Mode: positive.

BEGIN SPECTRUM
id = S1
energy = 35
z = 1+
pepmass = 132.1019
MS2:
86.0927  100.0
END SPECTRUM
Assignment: Tentative composition C6H14NO2+. This scan alone may not settle the call. Retention 12.6 min.

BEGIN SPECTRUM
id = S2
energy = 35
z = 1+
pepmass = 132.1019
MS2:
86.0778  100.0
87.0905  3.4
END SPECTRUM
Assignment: Tentative composition C6H14NO2+. This scan alone may not settle the call. Much of the strong signal is not assigned to this ion. Retention 12.6 min.

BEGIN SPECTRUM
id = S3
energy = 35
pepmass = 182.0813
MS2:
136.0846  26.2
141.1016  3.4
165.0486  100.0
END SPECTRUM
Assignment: Composition C9H12NO3+; not identified further. This scan alone may not settle the call. Much of the strong signal is not assigned to this ion. Retention 12.6 min.

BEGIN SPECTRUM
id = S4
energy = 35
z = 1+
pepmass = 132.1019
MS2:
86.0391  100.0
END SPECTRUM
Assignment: Tentative composition C6H14NO2+. Much of the strong signal is not assigned to this ion. Retention 12.7 min.

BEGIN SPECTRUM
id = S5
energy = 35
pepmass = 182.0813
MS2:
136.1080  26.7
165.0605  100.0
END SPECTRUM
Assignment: Composition C9H12NO3+; not identified further. This scan alone may not settle the call. Much of the strong signal is not assigned to this ion. Retention 12.7 min.

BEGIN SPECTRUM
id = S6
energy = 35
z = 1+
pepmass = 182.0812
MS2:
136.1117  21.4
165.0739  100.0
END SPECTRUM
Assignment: Tentative composition C9H12NO3+. Much of the strong signal is not assigned to this ion. Retention 12.7 min.

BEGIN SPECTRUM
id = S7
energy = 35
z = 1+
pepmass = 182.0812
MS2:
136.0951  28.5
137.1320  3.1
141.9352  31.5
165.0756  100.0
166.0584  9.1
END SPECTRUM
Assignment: Composition C9H12NO3+; not identified further. This scan alone may not settle the call. Much of the strong signal is not assigned to this ion. Retention 12.7 min.

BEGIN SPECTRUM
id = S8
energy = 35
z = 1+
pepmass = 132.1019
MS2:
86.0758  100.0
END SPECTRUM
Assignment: Tentative composition C6H14NO2+. Much of the strong signal is not assigned to this ion. Retention 12.8 min.

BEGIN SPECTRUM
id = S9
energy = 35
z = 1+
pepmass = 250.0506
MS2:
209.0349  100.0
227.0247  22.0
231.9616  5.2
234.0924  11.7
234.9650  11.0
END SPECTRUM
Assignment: Likely inorganic or metal-containing ion. This scan alone may not settle the call. Confidence 0.78. Retention 12.9 min.

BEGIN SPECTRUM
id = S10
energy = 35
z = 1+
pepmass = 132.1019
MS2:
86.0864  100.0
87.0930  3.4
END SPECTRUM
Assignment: Composition C6H14NO2+; not identified further. This scan alone may not settle the call. Much of the strong signal is not assigned to this ion. Retention 13.0 min.

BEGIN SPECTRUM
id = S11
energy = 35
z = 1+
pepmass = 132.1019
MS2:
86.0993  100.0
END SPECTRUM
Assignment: Composition C6H14NO2+; not identified further. This scan alone may not settle the call. Retention 13.0 min.

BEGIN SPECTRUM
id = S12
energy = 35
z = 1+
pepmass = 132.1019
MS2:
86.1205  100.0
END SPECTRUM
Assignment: Tentative composition C6H14NO2+. Much of the strong signal is not assigned to this ion. Retention 13.1 min.

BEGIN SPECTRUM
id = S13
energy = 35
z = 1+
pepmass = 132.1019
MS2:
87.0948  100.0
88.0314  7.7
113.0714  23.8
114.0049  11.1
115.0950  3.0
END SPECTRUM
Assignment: Composition C6H14NO2+; not identified further. Much of the strong signal is not assigned to this ion. Retention 13.1 min.

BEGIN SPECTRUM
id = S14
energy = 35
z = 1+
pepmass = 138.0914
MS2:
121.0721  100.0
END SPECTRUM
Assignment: Tentative composition C8H12NO+. This scan alone may not settle the call. Much of the strong signal is not assigned to this ion. Retention 13.1 min.

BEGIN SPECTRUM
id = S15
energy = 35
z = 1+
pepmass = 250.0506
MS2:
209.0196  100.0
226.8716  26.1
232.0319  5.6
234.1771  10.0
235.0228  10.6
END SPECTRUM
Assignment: Likely inorganic or metal-containing ion. This scan alone may not settle the call. Confidence 0.78. Retention 13.4 min.

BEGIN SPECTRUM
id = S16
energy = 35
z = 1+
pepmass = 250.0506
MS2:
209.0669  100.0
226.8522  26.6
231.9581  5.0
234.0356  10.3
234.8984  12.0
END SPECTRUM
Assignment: Likely inorganic or metal-containing ion. This scan alone may not settle the call. Confidence 0.78. Retention 13.9 min.

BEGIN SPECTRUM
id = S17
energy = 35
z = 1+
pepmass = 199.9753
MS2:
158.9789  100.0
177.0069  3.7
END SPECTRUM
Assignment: Likely inorganic or metal-containing ion. Confidence 0.65. Retention 14.0 min.

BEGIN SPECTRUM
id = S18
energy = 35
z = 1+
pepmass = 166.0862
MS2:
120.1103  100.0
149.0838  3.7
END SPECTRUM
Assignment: Tentative composition C9H12NO2+. This scan alone may not settle the call. Much of the strong signal is not assigned to this ion. Retention 15.2 min.

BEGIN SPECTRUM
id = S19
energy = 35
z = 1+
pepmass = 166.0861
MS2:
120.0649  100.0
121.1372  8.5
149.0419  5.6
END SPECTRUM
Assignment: Composition C9H12NO2+; not identified further. This scan alone may not settle the call. Much of the strong signal is not assigned to this ion. Retention 15.2 min.

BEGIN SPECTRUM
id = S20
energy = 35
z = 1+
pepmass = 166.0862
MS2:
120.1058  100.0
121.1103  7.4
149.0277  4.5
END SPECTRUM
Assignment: Composition C9H12NO2+; not identified further. This scan alone may not settle the call. Much of the strong signal is not assigned to this ion. Retention 15.3 min.

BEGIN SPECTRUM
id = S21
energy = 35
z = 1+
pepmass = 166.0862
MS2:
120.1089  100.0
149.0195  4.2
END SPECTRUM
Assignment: Tentative composition C9H12NO2+. This scan alone may not settle the call. Much of the strong signal is not assigned to this ion. Retention 15.3 min.

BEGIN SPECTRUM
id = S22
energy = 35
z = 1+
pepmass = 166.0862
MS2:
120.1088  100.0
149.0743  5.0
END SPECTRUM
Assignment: Composition C9H12NO2+; not identified further. This scan alone may not settle the call. Much of the strong signal is not assigned to this ion. Retention 15.4 min.

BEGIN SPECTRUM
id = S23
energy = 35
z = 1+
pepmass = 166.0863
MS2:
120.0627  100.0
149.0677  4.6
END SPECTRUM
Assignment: Composition C9H12NO2+; not identified further. This scan alone may not settle the call. Much of the strong signal is not assigned to this ion. Retention 15.4 min.

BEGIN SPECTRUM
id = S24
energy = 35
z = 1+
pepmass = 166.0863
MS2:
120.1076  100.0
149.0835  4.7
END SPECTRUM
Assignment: Composition C9H12NO2+; not identified further. This scan alone may not settle the call. Much of the strong signal is not assigned to this ion. Retention 15.5 min.

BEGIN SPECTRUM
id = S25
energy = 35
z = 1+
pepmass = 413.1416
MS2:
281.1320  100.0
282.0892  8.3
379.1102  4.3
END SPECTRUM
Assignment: Likely siloxane background ion. This scan alone may not settle the call. Confidence 0.93. Retention 16.9 min.

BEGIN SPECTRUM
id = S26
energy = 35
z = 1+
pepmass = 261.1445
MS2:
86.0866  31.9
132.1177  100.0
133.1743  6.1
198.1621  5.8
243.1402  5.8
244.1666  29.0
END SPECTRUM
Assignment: Composition C11H21N2O5+; not identified further. This scan alone may not settle the call. Much of the strong signal is not assigned to this ion. Retention 17.0 min.

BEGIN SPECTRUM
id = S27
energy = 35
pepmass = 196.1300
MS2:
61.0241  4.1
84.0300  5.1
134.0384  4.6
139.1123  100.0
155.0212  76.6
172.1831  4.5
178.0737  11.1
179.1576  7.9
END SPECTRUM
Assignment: Likely multiply charged ion. This ion alone may not settle the call. Confidence 0.90. The spectrum may be mixed. Retention 17.1 min.

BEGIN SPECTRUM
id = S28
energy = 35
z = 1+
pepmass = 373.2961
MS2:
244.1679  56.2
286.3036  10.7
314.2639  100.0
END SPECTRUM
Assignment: Tentative composition C22H37N4O+. This scan alone may not settle the call. Much of the strong signal is not assigned to this ion. Retention 17.3 min.

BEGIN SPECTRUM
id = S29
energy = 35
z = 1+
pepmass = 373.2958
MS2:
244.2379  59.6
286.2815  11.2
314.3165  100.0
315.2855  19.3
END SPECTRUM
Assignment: Tentative composition C22H37N4O+. This scan alone may not settle the call. Much of the strong signal is not assigned to this ion. Retention 17.4 min.

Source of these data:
Listed for the study as a whole: Physcomitrium patens, blank sample
MS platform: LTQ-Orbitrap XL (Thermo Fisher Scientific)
This injection: strain: Gransden; treatment: 18O treatment; tissue: gametophore
Study: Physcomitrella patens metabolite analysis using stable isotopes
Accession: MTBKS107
